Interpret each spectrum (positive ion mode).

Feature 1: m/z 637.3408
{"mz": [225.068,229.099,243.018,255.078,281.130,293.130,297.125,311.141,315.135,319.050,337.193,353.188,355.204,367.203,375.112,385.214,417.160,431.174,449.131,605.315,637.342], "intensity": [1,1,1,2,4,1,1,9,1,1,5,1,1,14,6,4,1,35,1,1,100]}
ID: Formula candidates: C34H55O7P2+ (score 0.62, explains 97%). The first would be C34H54O7P2 as [M+H]+. Under C34H55O7P2+: main product ions: 431.174 C20H33O6P2+, 375.112 C16H25O6P2+, 367.203 C20H32O4P+, 353.188 C19H30O4P+, 337.193 C19H30O3P+, 311.141 C16H24O4P+, 281.130 C15H22O3P+, 255.078 C12H16O4P+. Observed at 952 s.

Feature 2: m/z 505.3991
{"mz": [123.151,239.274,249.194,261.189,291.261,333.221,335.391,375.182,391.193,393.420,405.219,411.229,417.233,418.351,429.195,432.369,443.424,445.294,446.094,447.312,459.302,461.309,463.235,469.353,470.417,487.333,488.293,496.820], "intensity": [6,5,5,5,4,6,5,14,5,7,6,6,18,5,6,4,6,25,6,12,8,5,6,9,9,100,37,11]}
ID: Best ion formula, uncertain: C30H53N2O4+. This scan alone may not settle the call. Observed at 957 s.

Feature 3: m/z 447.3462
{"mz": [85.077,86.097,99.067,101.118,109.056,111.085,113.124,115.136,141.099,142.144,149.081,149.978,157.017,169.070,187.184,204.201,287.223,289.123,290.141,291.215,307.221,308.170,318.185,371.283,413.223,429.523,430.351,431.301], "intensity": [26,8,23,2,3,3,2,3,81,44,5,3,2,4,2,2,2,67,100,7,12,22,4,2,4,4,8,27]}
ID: Best ion formula, uncertain: C28H47O4+. This scan alone may not settle the call. Much of the strong signal is not assigned to this ion. Observed at 962 s.

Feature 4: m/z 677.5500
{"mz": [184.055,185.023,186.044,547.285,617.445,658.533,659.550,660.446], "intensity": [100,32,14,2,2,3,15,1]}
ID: Best ion formula, uncertain: C37H76N2O6P+. The selected precursor is its M+2 isotope peak. Observed at 970 s.

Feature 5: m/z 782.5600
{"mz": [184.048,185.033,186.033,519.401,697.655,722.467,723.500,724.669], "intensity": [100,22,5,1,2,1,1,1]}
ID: Best ion formula, uncertain: C44H79NO8P+. The selected precursor is its M+2 isotope peak. Observed at 975 s.

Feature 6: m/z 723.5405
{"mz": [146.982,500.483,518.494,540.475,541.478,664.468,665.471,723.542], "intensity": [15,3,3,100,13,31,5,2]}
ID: Tentatively the lipid SM 34:2;O2 (C39H77N2O6P, [M+Na]+). Confidence 0.53. Observed at 980 s.
Fragment ions: m/z 146.982 C2H5NaO4P+; m/z 664.468 C36H68NNaO6P+ (C3H9N lost); m/z 723.542 C39H77N2NaO6P+ precursor

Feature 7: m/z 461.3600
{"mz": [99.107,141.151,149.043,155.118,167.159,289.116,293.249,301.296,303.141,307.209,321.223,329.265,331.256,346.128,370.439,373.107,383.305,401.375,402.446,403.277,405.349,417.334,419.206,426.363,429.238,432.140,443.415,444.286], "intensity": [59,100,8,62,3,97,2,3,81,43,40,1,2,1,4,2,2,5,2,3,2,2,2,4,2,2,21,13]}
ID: Best ion formula, uncertain: C29H49O4+. This scan alone may not settle the call. Much of the strong signal is not assigned to this ion. Observed at 982 s.

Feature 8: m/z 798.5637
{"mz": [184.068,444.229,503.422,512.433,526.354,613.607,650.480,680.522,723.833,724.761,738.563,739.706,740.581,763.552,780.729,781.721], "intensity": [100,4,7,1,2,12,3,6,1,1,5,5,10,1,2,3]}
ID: Ion formula C44H81NO9P+; adduct and structure open. Observed at 984 s.

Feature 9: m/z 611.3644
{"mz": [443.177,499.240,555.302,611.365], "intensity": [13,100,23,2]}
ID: Best ion formula, uncertain: C40H52O3P+. Class: Benzene and substituted derivatives. Confidence 0.66. Observed at 994 s.
Fragment ions: m/z 443.177 C28H28O3P+ (C12H24 lost); m/z 499.240 C32H36O3P+ (C8H16 lost); m/z 555.302 C36H44O3P+ (C4H8 lost); m/z 611.365 C40H52O3P+ precursor
Structure candidates for C40H51O3P [M+H]+, most likely first: CC(C)(C)c1ccc(OP(Oc2ccc(-c3ccccc3)cc2)Oc2ccc(C(C)(C)C)cc2C(C)(C)C)c(C(C)(C)C)c1 (in silico) 0.10; other 0.90

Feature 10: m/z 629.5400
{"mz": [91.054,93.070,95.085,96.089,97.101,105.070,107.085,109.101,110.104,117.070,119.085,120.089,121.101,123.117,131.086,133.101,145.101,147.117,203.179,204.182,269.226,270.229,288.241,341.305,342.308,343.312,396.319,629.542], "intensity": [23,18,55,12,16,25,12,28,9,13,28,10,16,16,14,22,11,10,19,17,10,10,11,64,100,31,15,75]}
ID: Best ion formula, uncertain: C41H71O4+. The selected precursor is its M+2 isotope peak. Confidence 0.58. Observed at 1020 s.

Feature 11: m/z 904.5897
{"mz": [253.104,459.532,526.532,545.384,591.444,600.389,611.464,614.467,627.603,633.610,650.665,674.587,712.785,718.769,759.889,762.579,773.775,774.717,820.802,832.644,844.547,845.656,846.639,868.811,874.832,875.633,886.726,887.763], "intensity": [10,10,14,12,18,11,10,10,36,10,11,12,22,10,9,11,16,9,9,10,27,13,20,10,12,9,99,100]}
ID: Best ion formula, uncertain: C47H87NO13P+. Much of the strong signal is not assigned to this ion. Observed at 1025 s.

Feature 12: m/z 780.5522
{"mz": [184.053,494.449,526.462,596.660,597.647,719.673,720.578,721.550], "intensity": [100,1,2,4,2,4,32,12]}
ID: C44H79NO8P+; most likely C44H78NO8P as [M+H]+. No structure assigned. Class: Glycerophospholipids. Confidence 0.85. Observed at 1025 s.
Fragment ions: m/z 721.550 C43H78O6P+ (CHNO2 lost)

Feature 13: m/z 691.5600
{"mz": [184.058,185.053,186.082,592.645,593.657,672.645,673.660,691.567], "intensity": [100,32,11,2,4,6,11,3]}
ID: Likely inorganic or metal-containing ion. This scan alone may not settle the call. Confidence 0.75. Observed at 1030 s.

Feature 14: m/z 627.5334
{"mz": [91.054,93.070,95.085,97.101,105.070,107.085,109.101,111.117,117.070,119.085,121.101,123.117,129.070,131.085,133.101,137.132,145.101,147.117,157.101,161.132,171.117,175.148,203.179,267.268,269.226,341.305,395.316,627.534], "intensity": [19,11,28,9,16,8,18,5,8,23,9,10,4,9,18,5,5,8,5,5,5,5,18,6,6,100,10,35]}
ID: Best ion formula, uncertain: C41H71O4+. Observed at 1035 s.
Fragment ions: m/z 91.054 C7H7+; m/z 93.070 C7H9+; m/z 95.085 C7H11+; m/z 97.101 C7H13+; m/z 105.070 C8H9+; m/z 107.085 C8H11+; m/z 109.101 C8H13+; m/z 111.117 C8H15+; m/z 117.070 C9H9+; m/z 119.085 C9H11+; m/z 121.101 C9H13+; m/z 123.117 C9H15+; m/z 131.085 C10H11+; m/z 133.101 C10H13+; m/z 137.132 C10H17+; m/z 145.101 C11H13+; m/z 147.117 C11H15+; m/z 157.101 C12H13+; m/z 161.132 C12H17+; m/z 171.117 C13H15+; m/z 175.148 C13H19+; m/z 203.179 C15H23+; m/z 267.268 C18H35O+; m/z 269.226 C20H29+; m/z 341.305 C21H41O3+; m/z 395.316 C24H43O4+; m/z 627.534 C41H71O4+ precursor

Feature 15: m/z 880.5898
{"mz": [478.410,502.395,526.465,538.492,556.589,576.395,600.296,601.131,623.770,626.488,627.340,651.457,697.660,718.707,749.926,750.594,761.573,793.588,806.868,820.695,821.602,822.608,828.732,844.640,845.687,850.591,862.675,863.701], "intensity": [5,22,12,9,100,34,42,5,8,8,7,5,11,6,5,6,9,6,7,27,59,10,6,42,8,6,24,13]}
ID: Best ion formula, uncertain: C45H87NO13P+. This scan alone may not settle the call. Observed at 1039 s.

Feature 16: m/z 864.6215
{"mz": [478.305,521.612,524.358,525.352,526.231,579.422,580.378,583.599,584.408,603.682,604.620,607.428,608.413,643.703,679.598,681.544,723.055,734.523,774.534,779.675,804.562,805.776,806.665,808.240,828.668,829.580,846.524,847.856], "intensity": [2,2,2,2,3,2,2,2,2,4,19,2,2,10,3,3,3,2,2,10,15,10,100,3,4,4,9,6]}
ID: Best ion formula, uncertain: C46H90NO11S+. This scan alone may not settle the call. Much of the strong signal is not assigned to this ion. Observed at 1041 s.

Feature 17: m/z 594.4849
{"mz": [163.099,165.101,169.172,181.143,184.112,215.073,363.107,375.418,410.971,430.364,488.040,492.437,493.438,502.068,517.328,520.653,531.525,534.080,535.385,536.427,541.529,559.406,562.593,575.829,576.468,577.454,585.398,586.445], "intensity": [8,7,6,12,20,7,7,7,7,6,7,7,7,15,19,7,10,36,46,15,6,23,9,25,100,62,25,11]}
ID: Ion formula C32H69NO6P+; adduct and structure open. This scan alone may not settle the call. Observed at 1042 s.

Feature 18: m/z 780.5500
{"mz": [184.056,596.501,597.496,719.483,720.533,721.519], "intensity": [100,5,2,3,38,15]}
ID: Best ion formula, uncertain: C44H79NO8P+. Much of the strong signal is not assigned to this ion. Observed at 1055 s.

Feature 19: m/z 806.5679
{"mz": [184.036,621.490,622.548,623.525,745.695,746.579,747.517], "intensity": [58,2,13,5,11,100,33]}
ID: Best ion formula, uncertain: C46H81NO8P+. Observed at 1056 s.

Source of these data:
Species: Homo sapiens
Mass spectrometer: LTQ Velos ETD
Sample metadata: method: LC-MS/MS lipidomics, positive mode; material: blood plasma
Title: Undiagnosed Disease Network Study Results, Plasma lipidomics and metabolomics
